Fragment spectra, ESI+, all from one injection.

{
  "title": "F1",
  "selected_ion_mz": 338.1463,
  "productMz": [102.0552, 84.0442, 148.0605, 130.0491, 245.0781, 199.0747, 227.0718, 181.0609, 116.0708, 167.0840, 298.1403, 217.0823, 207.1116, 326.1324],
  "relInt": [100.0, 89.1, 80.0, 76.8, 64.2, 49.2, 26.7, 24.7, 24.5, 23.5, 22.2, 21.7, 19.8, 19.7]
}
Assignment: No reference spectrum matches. Formula: undetermined. Small ions: 116.0708 C5H10NO2+, 102.0552 C4H8NO2+, 84.0442 C4H6NO+. Retention 1.2 min.

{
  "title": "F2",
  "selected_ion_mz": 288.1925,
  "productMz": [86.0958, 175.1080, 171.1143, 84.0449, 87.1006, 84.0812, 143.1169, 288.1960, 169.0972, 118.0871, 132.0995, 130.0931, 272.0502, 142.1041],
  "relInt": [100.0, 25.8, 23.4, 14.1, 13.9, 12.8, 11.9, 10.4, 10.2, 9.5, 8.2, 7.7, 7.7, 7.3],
  "annotation": ["C5H12N+", "C7H15N2O3+", "", "C4H6NO+", "", "C5H10N+", "", "", "C8H13N2O2+", "C5H12NO2+", "", "", "", ""]
}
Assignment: Tentative composition C13H26N3O4+. Retention 1.3 min.
Candidates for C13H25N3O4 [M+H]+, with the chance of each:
- Leu-Gly-Val, CC(C)CC(N)C(=O)NCC(=O)NC(C(=O)O)C(C)C 0.14
- Ile-Gly-Val, CCC(C)C(N)C(=O)NCC(=O)NC(C(=O)O)C(C)C 0.09
- Gly-Ile-Val, CCC(C)C(NC(=O)CN)C(=O)NC(C(=O)O)C(C)C 0.08
- CCNC(=O)CCC(NC(=O)C(N)CC(C)C)C(=O)O 0.04
- Gly-Leu-Val, CC(C)CC(NC(=O)CN)C(=O)NC(C(=O)O)C(C)C 0.04
- not listed 0.61

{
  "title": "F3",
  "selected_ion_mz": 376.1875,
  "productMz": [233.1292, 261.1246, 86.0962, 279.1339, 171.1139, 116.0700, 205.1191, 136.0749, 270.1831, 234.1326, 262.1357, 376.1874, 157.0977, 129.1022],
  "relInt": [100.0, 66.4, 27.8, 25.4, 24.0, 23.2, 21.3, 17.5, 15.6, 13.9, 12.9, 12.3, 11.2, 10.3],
  "annotation": ["C13H17N2O2+", "C14H17N2O3+", "C5H12N+", "C14H19N2O4+ (loss of C5H7NO)", "C8H15N2O2+", "C5H10NO2+", "C8H17N2O4+", "C8H10NO+", "", "", "C17H16N3+", "C19H26N3O5+ precursor", "C7H13N2O2+", "C6H13N2O+"]
}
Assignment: Tentatively Pro-Tyr-Pro, O=C(NC(Cc1ccc(O)cc1)C(=O)N1CCCC1C(=O)O)C1CCCN1 or a related isomer (C19H25N3O5, [M+H]+). Retention 1.3 min.
Candidates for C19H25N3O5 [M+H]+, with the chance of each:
- Pro-Tyr-Pro, O=C(NC(Cc1ccc(O)cc1)C(=O)N1CCCC1C(=O)O)C1CCCN1 0.17
- not listed 0.83

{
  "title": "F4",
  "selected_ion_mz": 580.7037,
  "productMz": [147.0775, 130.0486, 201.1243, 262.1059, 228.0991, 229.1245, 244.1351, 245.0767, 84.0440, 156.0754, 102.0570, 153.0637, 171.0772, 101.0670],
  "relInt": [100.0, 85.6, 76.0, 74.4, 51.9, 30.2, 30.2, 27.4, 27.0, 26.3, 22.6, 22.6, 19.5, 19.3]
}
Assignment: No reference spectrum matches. Formula: undetermined. Small ions: 84.0440 C4H6NO+. Retention 1.3 min.

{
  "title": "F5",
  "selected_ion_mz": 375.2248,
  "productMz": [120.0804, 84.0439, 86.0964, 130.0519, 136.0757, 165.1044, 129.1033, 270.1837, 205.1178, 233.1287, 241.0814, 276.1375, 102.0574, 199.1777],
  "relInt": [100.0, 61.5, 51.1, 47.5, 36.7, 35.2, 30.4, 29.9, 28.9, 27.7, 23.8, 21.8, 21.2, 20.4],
  "annotation": ["C8H10N+", "C4H6NO+", "C5H12N+", "C8H6N2+•", "C8H10NO+", "", "C6H13N2O+", "", "C8H17N2O4+", "C13H17N2O2+", "", "", "", ""]
}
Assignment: C16H31N4O6+; most likely C16H30N4O6 as [M+H]+. No structure assigned. Likely class: Polypeptides. Retention 1.3 min.

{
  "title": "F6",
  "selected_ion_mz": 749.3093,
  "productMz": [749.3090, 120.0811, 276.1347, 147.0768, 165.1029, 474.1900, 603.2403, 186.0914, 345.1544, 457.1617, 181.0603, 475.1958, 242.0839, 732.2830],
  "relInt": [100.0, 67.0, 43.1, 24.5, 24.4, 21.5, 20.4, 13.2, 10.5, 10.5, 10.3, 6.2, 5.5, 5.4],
  "annotation": ["C32H45N8O13+ precursor", "C8H10N+", "C14H18N3O3+", "C5H11N2O3+", "C9H13N2O+", "", "", "C12H12NO+", "", "", "C8H9N2O3+", "", "", "C32H42N7O13+ (loss of NH3)"]
}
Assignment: C32H45N8O13+; most likely C32H44N8O13 as [M+H]+. No structure assigned. Retention 1.3 min.
Candidates, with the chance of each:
- C=C(NC(=O)C(CCC(N)=O)NC(=O)C(N)Cc1ccccc1)C(=O)NC(CCC(=O)O)C(=O)NC(CCC(=O)O)C(=O)NC(CCC(N)=O)C(=O)O as [M+H]+ (in silico) 0.17
- NC(=O)CCC(NC(=O)C(CCC(=O)O)NC(=O)C(CCC(=O)O)NC(=O)C(CO)NC(=O)C(CCC(N)=O)NC(=O)C(N)Cc1ccccc1)C(=O)O as [M+H-H2O]+ 0.07
- not listed 0.76

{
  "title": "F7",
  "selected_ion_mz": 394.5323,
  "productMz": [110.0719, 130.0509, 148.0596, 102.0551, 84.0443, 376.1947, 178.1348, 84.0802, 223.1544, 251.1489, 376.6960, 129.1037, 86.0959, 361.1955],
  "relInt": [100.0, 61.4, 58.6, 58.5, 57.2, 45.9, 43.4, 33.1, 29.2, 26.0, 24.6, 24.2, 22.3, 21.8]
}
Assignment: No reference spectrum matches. Formula: undetermined. Small ions: 130.0509 C5H8NO3+, 102.0551 C4H8NO2+, 86.0959 C5H12N+, 84.0802 C5H10N+, 84.0443 C4H6NO+. Retention 1.3 min.

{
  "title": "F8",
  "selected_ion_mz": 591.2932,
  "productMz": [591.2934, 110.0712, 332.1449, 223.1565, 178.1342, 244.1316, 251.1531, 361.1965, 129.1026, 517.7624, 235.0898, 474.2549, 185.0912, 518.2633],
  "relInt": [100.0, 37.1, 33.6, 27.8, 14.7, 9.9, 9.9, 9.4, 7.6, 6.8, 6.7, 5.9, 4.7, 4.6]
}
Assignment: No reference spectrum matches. Formula: undetermined. Small ions: 129.1026 C6H13N2O+. Retention 1.3 min.

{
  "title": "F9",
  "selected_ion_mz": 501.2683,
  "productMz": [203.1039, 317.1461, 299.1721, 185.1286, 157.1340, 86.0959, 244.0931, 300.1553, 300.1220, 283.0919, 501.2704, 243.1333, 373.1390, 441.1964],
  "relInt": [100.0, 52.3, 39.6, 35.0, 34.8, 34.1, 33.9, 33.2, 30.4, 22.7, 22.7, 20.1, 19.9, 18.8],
  "annotation": ["", "C12H21N4O6+", "", "C9H17N2O2+", "C8H17N2O+", "C5H12N+", "C9H14N3O5+", "C13H22N3O5+", "C14H20O7+•", "C12H15N2O6+", "C21H37N6O8+ precursor", "C11H19N2O4+", "", "C19H29N4O8+ (loss of C2H8N2)"]
}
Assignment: Tentative composition C21H37N6O8+. Retention 1.3 min.

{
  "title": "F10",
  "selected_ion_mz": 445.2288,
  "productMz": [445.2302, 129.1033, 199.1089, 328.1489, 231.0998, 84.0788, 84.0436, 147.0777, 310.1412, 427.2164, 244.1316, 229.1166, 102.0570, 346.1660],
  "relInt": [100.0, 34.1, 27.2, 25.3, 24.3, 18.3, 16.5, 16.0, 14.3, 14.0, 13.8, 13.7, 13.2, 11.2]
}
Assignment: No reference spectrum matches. Formula candidates: C17H34N4NaO8+, score 0.17. Precursor loses H2O to 427.2164. Small ions: 129.1033 C6H13N2O+. Retention 1.3 min.

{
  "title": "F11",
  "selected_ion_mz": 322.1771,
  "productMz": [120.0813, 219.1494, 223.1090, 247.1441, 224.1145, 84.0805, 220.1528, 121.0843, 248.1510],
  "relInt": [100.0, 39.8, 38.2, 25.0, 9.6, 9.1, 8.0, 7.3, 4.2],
  "annotation": ["C8H10N+", "C13H19N2O+", "C11H15N2O3+ (loss of C5H9NO)", "C14H19N2O2+ (loss of C2H5NO2)", "", "C5H10N+", "", "", ""]
}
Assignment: [M+H]+ of C16H23N3O4; probably Val-Phe-Gly, CC(C)C(N)C(=O)NC(Cc1ccccc1)C(=O)NCC(=O)O or a near isomer. Likely class: Polypeptides. Retention 1.4 min.
Candidates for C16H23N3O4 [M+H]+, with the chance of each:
- Val-Phe-Gly, CC(C)C(N)C(=O)NC(Cc1ccccc1)C(=O)NCC(=O)O 0.77
- not listed 0.23

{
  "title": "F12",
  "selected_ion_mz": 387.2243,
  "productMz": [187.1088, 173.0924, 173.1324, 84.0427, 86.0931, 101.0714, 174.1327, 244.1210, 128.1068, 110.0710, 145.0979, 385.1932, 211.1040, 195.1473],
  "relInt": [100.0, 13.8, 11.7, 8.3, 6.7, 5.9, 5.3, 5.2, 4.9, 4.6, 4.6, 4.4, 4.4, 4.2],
  "annotation": ["C8H15N2O3+", "C7H13N2O3+", "C13H17+", "", "", "C4H9N2O+", "", "", "C7H14NO+", "C5H8N3+", "C6H13N2O2+", "", "C5H15N4O5+", ""]
}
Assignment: Tentative composition C17H31N4O6+. Retention 1.4 min.
Candidates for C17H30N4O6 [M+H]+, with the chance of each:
- CC(C)C(NC(=O)C(N)C(C)O)C(=O)N1CCCC1C(=O)N(C)CC(=O)O 0.14
- CCC(C)C(NC(=O)C(N)CO)C(=O)N1CCCC1C(=O)NC(C)C(=O)O (in silico) 0.03
- not listed 0.83

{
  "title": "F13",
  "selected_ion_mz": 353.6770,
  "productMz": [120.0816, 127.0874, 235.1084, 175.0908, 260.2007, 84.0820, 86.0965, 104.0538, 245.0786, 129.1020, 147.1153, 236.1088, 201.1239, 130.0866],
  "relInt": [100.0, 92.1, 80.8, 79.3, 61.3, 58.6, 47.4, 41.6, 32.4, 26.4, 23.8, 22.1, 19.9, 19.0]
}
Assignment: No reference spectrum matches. Formula: undetermined. Small ions: 127.0874 C6H11N2O+, 120.0816 C8H10N+, 86.0965 C5H12N+. Retention 1.4 min.

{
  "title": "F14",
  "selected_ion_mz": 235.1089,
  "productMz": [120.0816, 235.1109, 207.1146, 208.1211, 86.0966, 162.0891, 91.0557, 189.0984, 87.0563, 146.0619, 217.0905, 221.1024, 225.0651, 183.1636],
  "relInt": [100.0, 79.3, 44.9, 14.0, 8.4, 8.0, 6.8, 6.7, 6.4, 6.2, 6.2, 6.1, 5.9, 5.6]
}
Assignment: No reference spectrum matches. Formula: undetermined. Precursor loses CO to 207.1146. Small ions: 120.0816 C8H10N+, 87.0563 C3H7N2O+, 86.0966 C5H12N+. Retention 1.4 min.

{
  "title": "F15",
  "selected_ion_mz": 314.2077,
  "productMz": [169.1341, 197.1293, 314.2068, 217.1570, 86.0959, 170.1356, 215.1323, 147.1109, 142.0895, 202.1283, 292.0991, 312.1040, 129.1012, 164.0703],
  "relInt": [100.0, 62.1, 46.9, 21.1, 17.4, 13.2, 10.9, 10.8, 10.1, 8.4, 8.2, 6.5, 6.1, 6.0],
  "annotation": ["C9H17N2O+", "C10H17N2O2+", "C15H28N3O4+ precursor", "C13H19N3+•", "C5H12N+", "", "", "", "", "", "", "", "", "C9H10NO2+"]
}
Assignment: C15H28N3O4+; most likely C15H27N3O4 as [M+H]+. No structure assigned. Retention 1.4 min.
Candidates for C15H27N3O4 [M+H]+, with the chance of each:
- Pro-Val-Val, CC(C)C(NC(=O)C(NC(=O)C1CCCN1)C(C)C)C(=O)O 0.47
- not listed 0.53

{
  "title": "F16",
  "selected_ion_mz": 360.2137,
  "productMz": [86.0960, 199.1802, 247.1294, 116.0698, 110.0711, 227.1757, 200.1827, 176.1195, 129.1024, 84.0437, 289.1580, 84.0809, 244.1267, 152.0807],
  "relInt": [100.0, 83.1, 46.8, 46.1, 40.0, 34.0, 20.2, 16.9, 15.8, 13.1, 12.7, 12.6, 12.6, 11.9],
  "annotation": ["C5H12N+", "C11H23N2O+", "C10H19N2O5+", "C5H10NO2+", "C5H8N3+", "C12H23N2O2+", "", "", "C6H13N2O+", "C4H6NO+", "", "C5H10N+", "", ""]
}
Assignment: C16H30N3O6+; most likely C16H29N3O6 as [M+H]+. No structure assigned. Retention 1.4 min.
Candidates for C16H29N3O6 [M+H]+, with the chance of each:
- Leu-Leu-Asp, CC(C)CC(N)C(=O)NC(CC(C)C)C(=O)NC(CC(=O)O)C(=O)O 0.15
- Ile-Ile-Asp, CCC(C)C(N)C(=O)NC(C(=O)NC(CC(=O)O)C(=O)O)C(C)CC 0.12
- Leu-Ile-Asp, CCC(C)C(NC(=O)C(N)CC(C)C)C(=O)NC(CC(=O)O)C(=O)O 0.08
- Ile-Leu-Asp, CCC(C)C(N)C(=O)NC(CC(C)C)C(=O)NC(CC(=O)O)C(=O)O 0.08
- Ile-Asp-Ile, CCC(C)C(N)C(=O)NC(CC(=O)O)C(=O)NC(C(=O)O)C(C)CC 0.04
- not listed 0.53

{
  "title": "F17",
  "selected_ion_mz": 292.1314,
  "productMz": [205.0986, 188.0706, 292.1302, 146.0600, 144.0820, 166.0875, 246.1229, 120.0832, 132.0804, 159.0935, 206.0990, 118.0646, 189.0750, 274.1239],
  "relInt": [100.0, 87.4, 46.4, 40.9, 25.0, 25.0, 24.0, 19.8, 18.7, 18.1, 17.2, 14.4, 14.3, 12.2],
  "annotation": ["C11H13N2O2+ (loss of C3H5NO2)", "C11H10NO2+", "C14H18N3O4+ precursor", "C9H8NO+", "", "", "C13H16N3O2+ (loss of CH2O2)", "", "C9H10N+", "", "", "C8H8N+", "", ""]
}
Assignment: [M+H]+ of C14H17N3O4; probably NC(CO)C(=O)NC(Cc1c[nH]c2ccccc12)C(=O)O or a near isomer. Likely class: Carboxylic acids and derivatives. Retention 1.5 min.
Candidates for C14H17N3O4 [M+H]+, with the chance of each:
- NC(CO)C(=O)NC(Cc1c[nH]c2ccccc12)C(=O)O 0.72
- NC(COC(=O)C(N)Cc1c[nH]c2ccccc12)C(=O)O 0.04
- not listed 0.24

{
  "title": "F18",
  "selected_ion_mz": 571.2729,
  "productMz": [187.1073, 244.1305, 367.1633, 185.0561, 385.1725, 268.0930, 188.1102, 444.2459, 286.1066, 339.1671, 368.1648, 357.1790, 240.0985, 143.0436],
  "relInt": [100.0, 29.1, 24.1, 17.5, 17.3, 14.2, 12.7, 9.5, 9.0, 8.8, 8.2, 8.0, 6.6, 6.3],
  "annotation": ["C8H15N2O3+", "", "", "", "C16H25N4O7+", "C11H14N3O5+", "", "C19H34N5O7+", "C16H16NO4+", "", "", "", "C10H14N3O4+", ""]
}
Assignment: C24H39N6O10+; most likely C24H38N6O10 as [M+H]+. No structure assigned. Retention 1.5 min.

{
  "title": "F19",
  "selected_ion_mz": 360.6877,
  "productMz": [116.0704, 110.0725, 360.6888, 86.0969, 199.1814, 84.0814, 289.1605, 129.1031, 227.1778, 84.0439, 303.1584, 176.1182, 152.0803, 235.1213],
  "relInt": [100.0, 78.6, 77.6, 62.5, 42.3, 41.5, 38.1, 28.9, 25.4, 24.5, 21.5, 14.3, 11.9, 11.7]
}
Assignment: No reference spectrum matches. Formula: undetermined. Small ions: 129.1031 C6H13N2O+, 116.0704 C5H10NO2+, 86.0969 C5H12N+, 84.0814 C5H10N+, 84.0439 C4H6NO+. Retention 1.5 min.

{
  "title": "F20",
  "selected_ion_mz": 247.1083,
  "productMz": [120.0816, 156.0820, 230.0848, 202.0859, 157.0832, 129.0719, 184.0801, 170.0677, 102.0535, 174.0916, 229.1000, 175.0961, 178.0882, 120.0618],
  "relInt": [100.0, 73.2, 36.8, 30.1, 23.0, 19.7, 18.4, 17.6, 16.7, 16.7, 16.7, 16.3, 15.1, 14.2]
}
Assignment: The ion is C13H15N2O3+. Retention 1.5 min.

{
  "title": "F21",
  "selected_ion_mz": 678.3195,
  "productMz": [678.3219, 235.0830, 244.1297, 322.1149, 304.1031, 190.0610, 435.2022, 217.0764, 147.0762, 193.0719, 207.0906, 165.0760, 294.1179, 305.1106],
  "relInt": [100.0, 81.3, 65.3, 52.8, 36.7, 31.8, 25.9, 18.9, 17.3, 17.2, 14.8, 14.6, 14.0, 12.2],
  "annotation": ["C29H44N9O10+ precursor", "C10H11N4O3+", "", "", "", "C9H8N3O2+", "", "C15H9N2+", "C5H11N2O3+", "", "C14H11N2+", "C6H13O5+", "C11H20NO8+", ""]
}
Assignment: Tentative composition C29H44N9O10+. Retention 1.5 min.

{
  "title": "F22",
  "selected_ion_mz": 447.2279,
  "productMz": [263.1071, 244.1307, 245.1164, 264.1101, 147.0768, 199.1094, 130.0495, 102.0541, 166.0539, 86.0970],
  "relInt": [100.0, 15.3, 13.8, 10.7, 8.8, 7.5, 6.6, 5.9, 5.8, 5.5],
  "annotation": ["C10H19N2O4S+", "", "C15H17O3+", "", "C5H11N2O3+", "", "C5H8NO3+", "", "C5H12NO3S+", "C5H12N+"]
}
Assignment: Tentative composition C19H35N4O6S+. Retention 1.5 min.

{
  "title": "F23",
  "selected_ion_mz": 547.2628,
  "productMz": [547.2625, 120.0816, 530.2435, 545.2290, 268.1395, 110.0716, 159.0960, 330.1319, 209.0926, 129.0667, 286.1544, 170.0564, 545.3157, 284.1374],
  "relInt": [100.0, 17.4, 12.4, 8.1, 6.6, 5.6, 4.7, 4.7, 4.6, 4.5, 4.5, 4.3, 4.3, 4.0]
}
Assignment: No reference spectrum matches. Formula: undetermined. Small ions: 120.0816 C8H10N+. Retention 1.5 min.

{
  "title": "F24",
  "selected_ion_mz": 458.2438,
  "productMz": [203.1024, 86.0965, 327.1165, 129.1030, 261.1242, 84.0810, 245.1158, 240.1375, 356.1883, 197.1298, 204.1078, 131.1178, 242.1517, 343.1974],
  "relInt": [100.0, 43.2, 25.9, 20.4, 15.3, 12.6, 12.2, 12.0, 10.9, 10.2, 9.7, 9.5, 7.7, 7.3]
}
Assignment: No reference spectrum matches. Formula: undetermined. Small ions: 129.1030 C6H13N2O+, 86.0965 C5H12N+, 84.0810 C5H10N+. Retention 1.6 min.

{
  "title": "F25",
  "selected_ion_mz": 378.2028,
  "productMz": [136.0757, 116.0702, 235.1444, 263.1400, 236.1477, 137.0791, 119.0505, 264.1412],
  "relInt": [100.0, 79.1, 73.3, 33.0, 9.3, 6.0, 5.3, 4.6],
  "annotation": ["C8H10NO+", "C5H10NO2+", "C13H19N2O2+", "C14H19N2O3+", "", "", "", ""]
}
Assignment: Tentatively Tyr-Val-Pro, CC(C)C(NC(=O)C(N)Cc1ccc(O)cc1)C(=O)N1CCCC1C(=O)O or a related isomer (C19H27N3O5, [M+H]+). Retention 1.7 min.
Candidates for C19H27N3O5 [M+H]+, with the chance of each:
- Tyr-Val-Pro, CC(C)C(NC(=O)C(N)Cc1ccc(O)cc1)C(=O)N1CCCC1C(=O)O 0.70
- Val-Tyr-Pro, CC(C)C(N)C(=O)NC(Cc1ccc(O)cc1)C(=O)N1CCCC1C(=O)O 0.12
- not listed 0.18

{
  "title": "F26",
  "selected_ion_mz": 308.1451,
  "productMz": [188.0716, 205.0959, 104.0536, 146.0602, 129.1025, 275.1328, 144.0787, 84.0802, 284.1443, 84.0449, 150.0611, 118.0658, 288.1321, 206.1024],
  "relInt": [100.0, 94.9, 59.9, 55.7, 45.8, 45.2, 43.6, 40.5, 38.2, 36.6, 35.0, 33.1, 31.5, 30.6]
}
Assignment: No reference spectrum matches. Formula: undetermined. Small ions: 118.0658 C8H8N+, 84.0802 C5H10N+, 84.0449 C4H6NO+. Retention 1.7 min.

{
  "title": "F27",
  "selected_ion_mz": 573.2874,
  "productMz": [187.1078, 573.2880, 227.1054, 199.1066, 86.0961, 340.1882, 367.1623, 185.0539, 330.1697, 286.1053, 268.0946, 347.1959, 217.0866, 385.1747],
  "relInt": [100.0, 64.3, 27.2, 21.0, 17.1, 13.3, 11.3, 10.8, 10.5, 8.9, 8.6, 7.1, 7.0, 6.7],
  "annotation": ["C8H15N2O3+", "C24H41N6O10+ precursor", "", "", "C5H12N+", "", "", "", "C19H24NO4+", "", "", "C19H27N2O4+", "C13H13O3+", "C21H25N2O5+"]
}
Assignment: C24H41N6O10+; most likely C24H40N6O10 as [M+H]+. No structure assigned. Retention 1.7 min.

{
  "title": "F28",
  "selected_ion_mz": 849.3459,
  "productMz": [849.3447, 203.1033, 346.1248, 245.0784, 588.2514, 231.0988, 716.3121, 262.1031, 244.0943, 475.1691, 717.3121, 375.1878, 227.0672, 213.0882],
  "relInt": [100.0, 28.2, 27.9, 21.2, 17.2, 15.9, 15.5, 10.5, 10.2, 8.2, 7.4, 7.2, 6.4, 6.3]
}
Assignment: C33H53N8O18+; most likely C33H52N8O18 as [M+H]+. No structure assigned. Likely class: Carboxylic acids and derivatives. Retention 1.7 min.

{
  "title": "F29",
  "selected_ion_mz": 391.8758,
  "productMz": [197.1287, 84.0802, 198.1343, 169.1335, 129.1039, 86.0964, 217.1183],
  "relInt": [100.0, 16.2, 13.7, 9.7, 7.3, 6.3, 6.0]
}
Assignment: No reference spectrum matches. Formula: undetermined. Small ions: 86.0964 C5H12N+, 84.0802 C5H10N+. Retention 1.7 min.

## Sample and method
Instrument: maXis 4G
Run type: blank
Method: direct injection, maXis 4G
Title: AMG Bloom Attack untreated supernatant
Tags: bloom, bacteria, cultures
MassIVE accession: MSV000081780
